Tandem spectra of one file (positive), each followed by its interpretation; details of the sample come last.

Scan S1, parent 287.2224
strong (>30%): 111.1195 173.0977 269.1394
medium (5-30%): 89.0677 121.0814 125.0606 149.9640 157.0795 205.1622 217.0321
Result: Best ion formula, uncertain: C16H31O4+. Some main peaks are unassigned, so the spectrum may be mixed. Observed at 3.2 min.

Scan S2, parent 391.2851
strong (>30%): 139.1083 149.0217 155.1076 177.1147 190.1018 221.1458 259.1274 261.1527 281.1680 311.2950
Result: Best ion formula, uncertain: C24H39O4+. Some main peaks are unassigned, so the spectrum may be mixed. Observed at 3.3 min.

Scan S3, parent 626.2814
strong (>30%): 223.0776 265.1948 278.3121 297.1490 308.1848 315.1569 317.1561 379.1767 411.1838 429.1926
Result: Best ion formula, uncertain: C30H44NO13+. Confidence 0.57. Observed at 3.3 min.
Peaks:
  265.1948: C20H25+
  297.1490: C19H21O3+
  308.1848: C17H26NO4+
  315.1569: C19H23O4+
  317.1561: C22H21O2+
  379.1767: C20H27O7+
  411.1838: C17H31O11+

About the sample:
Species: Homo sapiens
Mass spectrometer: maXis
Study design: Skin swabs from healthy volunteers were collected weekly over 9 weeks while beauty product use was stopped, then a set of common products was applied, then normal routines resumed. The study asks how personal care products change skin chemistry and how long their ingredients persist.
Run details: method: C18 positive ESI, maXis Q-TOF; material: skin swab, Foot; treatment: no beauty products; clinical group: healthy; time: week 3.5
Data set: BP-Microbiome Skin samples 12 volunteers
